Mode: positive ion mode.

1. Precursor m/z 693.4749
121.0681 0.02, 132.0626 0.02, 133.0860 0.12 "C6H13O3+", 137.0604 0.02 "C8H9O2+", 139.1089 0.02 "C7H16NaO+", 147.0822 0.04, 147.1018 0.02 "C7H15O3+", 157.1186 0.03, 177.1125 0.03 "C8H17O4+", 215.1758 0.03, 228.1327 0.02, 261.2173 0.02, 305.2448 0.13, 306.2220 0.03, 306.2442 0.04, 313.2170 0.02, 316.1852 0.03, 475.2936 0.03, 549.3154 0.02, 557.8433 0.02, 611.3367 0.02, 618.3419 0.02, 675.4634 0.06 "C34H68NaO11+ loss of H2O", 676.4653 0.03, 690.7656 0.02, 691.3683 0.03, 691.4598 0.09, 693.4777 1.00 "C34H70NaO12+ (precursor)"
-> Likely formula C34H70O12 ([M+Na]+, ion C34H70NaO12+). This ion alone may not settle the call. (p = 0.75). RT 6.6 min.

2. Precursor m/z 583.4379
87.0444 0.05 "C4H7O2+", 89.0601 0.09 "C4H9O2+", 133.0862 0.42 "C6H13O3+", 133.1179 0.04, 177.1130 0.33 "C8H17O4+", 212.1455 0.04, 213.2196 0.06 "C14H29O+", 213.2380 0.05, 221.1362 0.07 "C10H21O5+", 257.2438 0.09, 258.2519 0.05, 265.1636 0.10 "C12H25O6+", 282.2778 0.10, 283.1700 0.04 "C19H23O2+", 283.2820 0.11, 301.2731 0.12 "C18H37O3+", 305.1595 0.09 "C14H25O7+", 309.1913 0.14 "C14H29O7+", 371.2335 0.07, 415.2556 0.14 "C18H39O10+", 416.2642 0.04, 496.3986 0.04, 539.4215 0.07, 564.4368 0.10, 564.4792 0.06, 581.3505 0.07, 581.6949 0.06, 583.4388 1.00 "C30H63O10+ (precursor)"
-> [M+H]+ of C30H62O10; a weak lead is Polidocanol, CCCCCCCCCCCCOCCOCCOCCOCCOCCOCCOCCOCCOCCO or something close to it. (p = 0.61). RT 6.6 min.
Chance of each structure for C30H62O10 [M+H]+: Polidocanol, CCCCCCCCCCCCOCCOCCOCCOCCOCCOCCOCCOCCOCCO: 0.61; CCCCCCCCCCCCC(O)COCCOCCOCCOCCOCCOCCOCCOCCO: 0.05; not listed: 0.34

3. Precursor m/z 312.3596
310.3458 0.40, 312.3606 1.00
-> Tentative composition C21H46N+. A better scan would help confirm this. RT 6.7 min.

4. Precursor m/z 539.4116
87.0432 0.06 "C4H7O2+", 89.0595 0.40 "C4H9O2+", 117.0899 0.13 "C6H13O2+", 133.0853 0.53 "C6H13O3+", 134.0905 0.09, 177.1108 0.45 "C8H17O4+", 205.1401 0.06, 213.2167 0.08, 221.1433 0.18, 239.1433 0.08 "C17H19O+", 240.2250 0.06, 257.2445 0.13 "C16H33O2+", 261.1273 0.14, 266.1661 0.10, 282.2769 0.21, 283.2823 0.34, 301.2748 0.09 "C18H37O3+", 327.2006 0.07 "C14H31O8+", 371.2268 0.32 "C16H35O9+", 372.2301 0.08, 451.3611 0.08 "C24H51O7+ loss of C4H8O2", 495.3931 0.10 "C26H55O8+ loss of C2H4O", 497.3602 0.06, 520.4232 0.09, 521.4174 0.14, 536.6201 0.06, 537.3113 0.10, 539.4141 1.00 "C28H59O9+ (precursor)"
-> Likely formula C28H58O9 ([M+H]+, ion C28H59O9+). (p = 0.79). RT 6.7 min.
Chance of each structure for C28H58O9 [M+H]+: Octaethylene glycol monododecyl ether, CCCCCCCCCCCCOCCOCCOCCOCCOCCOCCOCCOCCO: 0.49; CCCCCCOCCOCCOCCOCCOCCOCCOCCOCCOCCCCCC: 0.04; not listed: 0.47

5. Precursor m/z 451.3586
85.1008 0.07 "C6H13+", 89.0586 0.20, 97.0690 0.03, 99.1166 0.03 "C7H15+", 109.1008 0.04 "C8H13+", 113.1357 0.03, 127.1492 0.04 "C9H19+", 133.0852 0.35, 177.1102 0.17, 177.1641 0.03 "C13H21+", 178.1126 0.05, 195.1164 0.12, 213.2192 0.09 "C14H29O+", 214.2187 0.03, 221.1397 0.05, 239.1450 0.03, 257.2452 0.27 "C16H33O2+", 258.2296 0.03, 265.1691 0.04, 283.1737 0.31 "C12H27O7+", 284.1771 0.07, 291.1038 0.03, 301.2763 0.18 "C18H37O3+", 363.3181 0.04, 407.3372 0.13 "C22H47O6+ loss of C2H4O", 448.2510 0.03, 448.7719 0.03, 451.3591 1.00 "C24H51O7+ (precursor)"
-> Likely formula C24H50O7 ([M+H]+, ion C24H51O7+). A better scan would help confirm this. (p = 0.78). RT 6.7 min.
Chance of each structure for C24H50O7 [M+H]+: Hexaethylene glycol monododecyl ether, CCCCCCCCCCCCOCCOCCOCCOCCOCCOCCO: 0.30; CCCCCCCOCCOCCOCCOCCOCCOCCOCCCCC: 0.08; CCCCCCCCOCCOCCOCCOCCOCCOCCCCCCO: 0.04; CCCCCCCCOCCOCCOCCOCCOCCOCCOCCCC: 0.04; CCCCCCOCCOCCOCCOCCOCCOCCOCCCCCC: 0.03; not listed: 0.51

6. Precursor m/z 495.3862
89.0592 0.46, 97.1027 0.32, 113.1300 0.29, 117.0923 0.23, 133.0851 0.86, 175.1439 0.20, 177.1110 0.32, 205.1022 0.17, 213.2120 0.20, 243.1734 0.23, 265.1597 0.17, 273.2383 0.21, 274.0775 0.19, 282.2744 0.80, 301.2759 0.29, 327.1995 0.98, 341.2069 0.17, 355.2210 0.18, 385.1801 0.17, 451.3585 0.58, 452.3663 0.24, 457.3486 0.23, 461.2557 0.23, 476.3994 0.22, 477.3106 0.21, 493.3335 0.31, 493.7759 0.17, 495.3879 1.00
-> Tentative composition C26H55O8+. A better scan would help confirm this. RT 6.7 min.

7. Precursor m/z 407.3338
89.0602 0.11, 97.1022 0.07 "C7H13+", 107.0689 0.06 "C4H11O3+", 121.0999 0.04 "C9H13+", 125.1280 0.04, 127.1474 0.05 "C9H19+", 132.0913 0.04, 133.0835 0.26, 153.0897 0.06 "C9H13O2+", 169.1966 0.04 "C12H25+", 177.1126 0.33, 191.1300 0.04, 195.1249 0.03, 201.1222 0.03, 204.0514 0.04, 213.2235 0.07 "C14H29O+", 221.1547 0.04 "C14H21O2+", 239.1158 0.05, 239.1473 0.40 "C10H23O6+", 240.1562 0.06, 254.2426 0.04, 257.2493 0.11 "C16H33O2+", 301.2727 0.19 "C18H37O3+", 317.1783 0.03, 363.3076 0.18 "C20H43O5+ loss of C2H4O", 374.2021 0.04, 405.2512 0.03, 407.3366 1.00 "C22H47O6+ (precursor)"
-> [M+H]+ of C22H46O6; a weak lead is Laureth-5, CCCCCCCCCCCCOCCOCCOCCOCCOCCO or something close to it. Likely class: Organooxygen compounds. (p = 0.58). RT 6.7 min.
Chance of each structure for C22H46O6 [M+H]+: Laureth-5, CCCCCCCCCCCCOCCOCCOCCOCCOCCO: 0.43; CCCCCCCCCC(C)COCCOCCOCCOCCOCCO: 0.05; CCCCCCCCC(C)CCOCCOCCOCCOCCOCCO: 0.04; CCCCCCCC(C)CCCOCCOCCOCCOCCOCCO: 0.03; not listed: 0.45

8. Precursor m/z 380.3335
99.1182 0.03, 107.0715 0.03, 133.0846 0.04, 159.1142 0.02, 173.1377 0.02, 177.1104 0.04, 195.1207 0.19 "C8H19O5+", 257.2511 0.03, 363.2668 0.02, 363.3090 1.00 "C20H43O5+ loss of NH3", 364.3101 0.15, 380.3295 0.04
-> [M+NH4]+ of C20H42O5; probably 3,6,9,12-Tetraoxatetracosan-1-ol, CCCCCCCCCCCCOCCOCCOCCOCCO or a near isomer. (p = 0.83). RT 6.7 min.
Chance of each structure for C20H42O5 [M+NH4]+: 3,6,9,12-Tetraoxatetracosan-1-ol, CCCCCCCCCCCCOCCOCCOCCOCCO: 0.83; not listed: 0.17

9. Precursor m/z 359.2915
91.0570 0.14, 107.0849 0.14 "C8H11+", 109.1038 0.15, 119.0871 0.23 "C9H11+", 120.0917 0.12, 121.0999 0.11 "C9H13+", 135.1139 0.14, 136.1200 0.08, 149.1355 0.07, 151.1139 0.08, 163.1445 0.12, 175.1452 0.11, 177.1608 0.11, 187.1479 0.16 "C14H19+", 189.1618 0.20 "C14H21+", 191.1353 0.11, 200.1472 0.08, 203.1570 0.08, 205.1576 0.26 "C14H21O+", 229.1914 0.12, 231.1707 0.12, 246.1944 0.11, 268.2922 0.16, 299.6736 0.09, 323.2739 0.09 "C24H35+ loss of 2 H2O", 341.2831 1.00 "C24H37O+ loss of H2O", 342.2878 0.27, 359.2938 0.51 "C24H39O2+ (precursor)"
-> Tentative composition C24H39O2+. (p = 0.81). RT 6.8 min.

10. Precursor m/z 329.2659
81.0703 0.18 "C6H9+", 95.0132 0.08 "C5H3O2+", 107.0847 0.08 "C8H11+", 121.1016 0.33 "C9H13+", 121.1198 0.08, 125.1278 0.08, 133.0837 0.07, 135.1185 0.21 "C10H15+", 137.1332 0.14 "C10H17+", 139.1076 0.08, 153.1243 0.07, 181.1576 0.07 "C12H21O+", 204.8312 0.12, 219.2083 0.53 "C16H27+", 220.2142 0.20, 237.2210 1.00 "C16H29O+ loss of C3H8O3", 238.2254 0.20, 238.2571 0.05, 255.2329 0.07 "C16H31O2+ loss of C3H6O2", 299.1312 0.06, 307.2045 0.07, 310.3114 0.07, 311.2580 0.15 "C19H35O3+ loss of H2O", 312.2440 0.08, 312.2648 0.07, 313.2600 0.09, 327.3726 0.13, 329.2676 0.40 "C19H37O4+ (precursor)"
-> Likely formula C19H36O4 ([M+H]+, ion C19H37O4+). (p = 0.84). RT 6.8 min.

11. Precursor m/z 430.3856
89.0595 0.02, 167.1624 0.02, 197.0959 0.02, 228.1223 0.03, 238.0424 0.02, 277.0935 0.02, 293.1346 0.02, 297.2715 0.02, 311.2914 0.96 "C20H39O2+", 312.2946 0.19, 411.3036 0.02, 428.3315 0.03, 430.3881 1.00 "C25H52NO4+ (precursor)"
-> [M]+ of C25H52NO4; a weak lead is bis(2-hydroxyethyl)-methyl-(2-octadecanoyloxyethyl)azanium, CCCCCCCCCCCCCCCCCC(=O)OCC[N+](C)(CCO)CCO or something close to it. A better scan would help confirm this. (p = 0.52). RT 6.8 min.
Chance of each structure: bis(2-hydroxyethyl)-methyl-(2-octadecanoyloxyethyl)azanium, CCCCCCCCCCCCCCCCCC(=O)OCC[N+](C)(CCO)CCO as [M]+: 0.52; 2-(2-prop-2-enoxyethoxy)ethyl octadecanoate, C=CCOCCOCCOC(=O)CCCCCCCCCCCCCCCCC as [M+NH4]+: 0.03; 2-[2-[2-(methylamino)ethoxy]ethoxy]ethyl octadecanoate, CCCCCCCCCCCCCCCCCC(=O)OCCOCCOCCNC as [M+H]+: 0.03; not listed: 0.42

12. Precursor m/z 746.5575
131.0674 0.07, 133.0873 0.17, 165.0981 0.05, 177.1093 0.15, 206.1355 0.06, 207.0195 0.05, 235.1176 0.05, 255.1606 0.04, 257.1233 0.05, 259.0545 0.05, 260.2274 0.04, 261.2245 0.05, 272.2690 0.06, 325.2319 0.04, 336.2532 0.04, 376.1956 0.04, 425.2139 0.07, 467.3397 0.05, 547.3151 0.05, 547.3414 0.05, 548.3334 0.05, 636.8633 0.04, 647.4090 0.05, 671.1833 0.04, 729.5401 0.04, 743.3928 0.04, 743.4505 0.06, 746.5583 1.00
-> Tentative composition C37H80NO13+. A better scan would help confirm this. RT 6.9 min.

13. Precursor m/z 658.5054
88.0467 0.01, 89.0587 0.04 "C4H9O2+", 89.1012 0.01, 90.0652 0.01, 131.0669 0.02, 133.0855 0.14 "C6H13O3+", 134.0917 0.02, 159.1048 0.01, 175.0926 0.01, 177.1118 0.14 "C8H17O4+", 221.1347 0.02 "C17H17+", 221.1549 0.01 "C14H21O2+", 230.1209 0.01, 239.1499 0.01 "C10H23O6+", 242.1318 0.01, 309.1888 0.02 "C14H29O7+", 371.2258 0.01 "C16H35O9+", 394.1869 0.01, 459.2794 0.22 "C20H43O11+", 460.2798 0.05 "C19H42NO11+", 461.2849 0.02, 641.4980 0.03, 642.4875 0.02, 655.9320 0.01, 655.9600 0.02, 656.3899 0.01, 656.4459 0.01, 658.5086 1.00 "C33H72NO11+ (precursor)"
-> Tentative composition C33H72NO11+. Likely class: Organooxygen compounds. (p = 0.78). RT 6.9 min.

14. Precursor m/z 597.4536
87.0434 0.02, 89.0594 0.08 "C4H9O2+", 133.0847 0.29 "C6H13O3+", 147.1041 0.02, 177.1123 0.08 "C8H17O4+", 221.1395 0.06 "C10H21O5+", 265.1591 0.03, 296.2941 0.03, 309.1911 0.02, 371.2212 0.05, 397.2507 0.03, 415.2518 1.00 "C18H39O10+", 416.2579 0.23, 417.2445 0.03, 553.2534 0.02, 554.4386 0.02, 578.4822 0.02, 594.3792 0.02
-> Likely formula C31H64O10 ([M+H]+, ion C31H65O10+). (p = 0.80). RT 6.9 min.
Chance of each structure for C31H64O10 [M+H]+: CCCCCCCC(CCCCC)OCCOCCOCCOCCOCCOCCOCCOCCOCCO: 0.07; CCCCCCCCCCCC(C)OCCOCCOCCOCCOCCOCCOCCOCCOCCO (in silico): 0.06; CCCCCCCCCCCCCOCCOCCOCCOCCOCCOCCOCCOCCOCCO: 0.05; not listed: 0.82

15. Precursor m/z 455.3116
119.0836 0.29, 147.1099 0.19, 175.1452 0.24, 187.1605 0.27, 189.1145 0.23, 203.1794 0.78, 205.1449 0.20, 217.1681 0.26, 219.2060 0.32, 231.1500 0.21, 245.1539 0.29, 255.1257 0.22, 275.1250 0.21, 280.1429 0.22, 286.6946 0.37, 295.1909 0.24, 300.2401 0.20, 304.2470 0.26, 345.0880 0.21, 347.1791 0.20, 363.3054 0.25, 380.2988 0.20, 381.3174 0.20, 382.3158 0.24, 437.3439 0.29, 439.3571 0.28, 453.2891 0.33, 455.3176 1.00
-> Tentative composition C29H43O4+. A better scan would help confirm this. RT 6.9 min.

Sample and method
Species: Homo sapiens
Instrument: maXis
Preparation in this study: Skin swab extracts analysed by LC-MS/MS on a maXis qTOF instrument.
Material: skin swab extract
Title: skin swabs
Tags: skin swabs, lesions
